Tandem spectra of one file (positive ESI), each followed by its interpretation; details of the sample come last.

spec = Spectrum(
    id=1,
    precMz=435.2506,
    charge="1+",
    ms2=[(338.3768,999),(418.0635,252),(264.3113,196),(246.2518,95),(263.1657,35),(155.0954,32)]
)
Best ion formula, uncertain: C21H40O7P+. This scan alone may not settle the call. Some main peaks are unassigned, so the spectrum may be mixed. RT = 34.5 min Collision energy 35.

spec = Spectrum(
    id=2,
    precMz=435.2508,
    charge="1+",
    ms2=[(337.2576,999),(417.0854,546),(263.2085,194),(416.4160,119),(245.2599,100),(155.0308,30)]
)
Best ion formula, uncertain: C21H40O7P+. This scan alone may not settle the call. RT = 34.5 min Collision energy 35.

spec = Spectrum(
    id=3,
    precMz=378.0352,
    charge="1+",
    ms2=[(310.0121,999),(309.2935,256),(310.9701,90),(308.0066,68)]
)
Likely inorganic or metal-containing ion. This scan alone may not settle the call. RT = 34.5 min Collision energy 35.

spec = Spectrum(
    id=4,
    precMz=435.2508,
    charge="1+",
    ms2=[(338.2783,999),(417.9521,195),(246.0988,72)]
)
Tentatively the lipid LPA 18:2 (C21H39O7P, [M+H]+). RT = 34.5 min Collision energy 35.

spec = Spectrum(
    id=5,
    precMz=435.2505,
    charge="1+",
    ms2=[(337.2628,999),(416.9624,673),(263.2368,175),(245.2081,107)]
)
Best ion formula, uncertain: C21H40O7P+. This scan alone may not settle the call. Some main peaks are unassigned, so the spectrum may be mixed. RT = 34.5 min Collision energy 35.

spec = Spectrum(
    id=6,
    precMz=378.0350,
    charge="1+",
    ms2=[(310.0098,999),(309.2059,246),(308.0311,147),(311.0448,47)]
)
Likely inorganic or metal-containing ion. This scan alone may not settle the call. RT = 34.5 min Collision energy 35.

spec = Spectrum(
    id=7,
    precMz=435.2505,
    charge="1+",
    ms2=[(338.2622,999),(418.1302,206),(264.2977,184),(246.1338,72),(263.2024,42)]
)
Best ion formula, uncertain: C21H40O7P+. This scan alone may not settle the call. Some main peaks are unassigned, so the spectrum may be mixed. RT = 34.5 min Collision energy 35.

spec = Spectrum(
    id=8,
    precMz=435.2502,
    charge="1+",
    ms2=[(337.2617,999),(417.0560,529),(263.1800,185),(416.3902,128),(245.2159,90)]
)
Best ion formula, uncertain: C21H40O7P+. This scan alone may not settle the call. RT = 34.5 min Collision energy 35.

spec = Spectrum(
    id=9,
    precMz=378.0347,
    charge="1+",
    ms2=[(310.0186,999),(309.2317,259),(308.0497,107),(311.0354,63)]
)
Likely inorganic or metal-containing ion. This scan alone may not settle the call. RT = 34.5 min Collision energy 35.

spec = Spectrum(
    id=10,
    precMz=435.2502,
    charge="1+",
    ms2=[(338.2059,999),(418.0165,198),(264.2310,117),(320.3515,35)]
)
Best ion formula, uncertain: C21H40O7P+. This scan alone may not settle the call. RT = 34.6 min Collision energy 35.

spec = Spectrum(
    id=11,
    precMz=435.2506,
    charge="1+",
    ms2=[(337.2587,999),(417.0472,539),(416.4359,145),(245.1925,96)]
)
Best ion formula, uncertain: C21H40O7P+. This scan alone may not settle the call. RT = 34.6 min Collision energy 35.

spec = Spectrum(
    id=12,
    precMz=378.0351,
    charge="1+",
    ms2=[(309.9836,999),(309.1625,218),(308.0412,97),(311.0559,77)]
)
Likely inorganic or metal-containing ion. This scan alone may not settle the call. RT = 34.6 min Collision energy 35.

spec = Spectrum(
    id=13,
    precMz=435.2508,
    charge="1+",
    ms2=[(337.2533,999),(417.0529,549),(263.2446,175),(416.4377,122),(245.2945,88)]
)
Tentatively the lipid LPA 18:2 (C21H39O7P, [M+H]+). This scan alone may not settle the call. RT = 34.6 min Collision energy 35.
Assigned peaks: m/z 337.2533 C17H38O4P+ (C4H2O3 lost)

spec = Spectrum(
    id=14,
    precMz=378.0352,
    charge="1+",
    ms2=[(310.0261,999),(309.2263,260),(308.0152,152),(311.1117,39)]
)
Likely inorganic or metal-containing ion. This scan alone may not settle the call. RT = 34.6 min Collision energy 35.

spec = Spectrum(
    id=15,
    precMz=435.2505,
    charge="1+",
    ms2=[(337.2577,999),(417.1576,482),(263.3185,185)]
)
Best ion formula, uncertain: C21H40O7P+. This scan alone may not settle the call. RT = 34.6 min Collision energy 35.

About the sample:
Listed for the study as a whole: Jatropha curcas, blank sample
Mass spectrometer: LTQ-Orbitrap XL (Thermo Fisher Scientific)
Sample: organism: Jatropha curcas; isolate: KDRI2022_SE15_JC0002; tissue: fruit; dev stage: stage 2
Dataset: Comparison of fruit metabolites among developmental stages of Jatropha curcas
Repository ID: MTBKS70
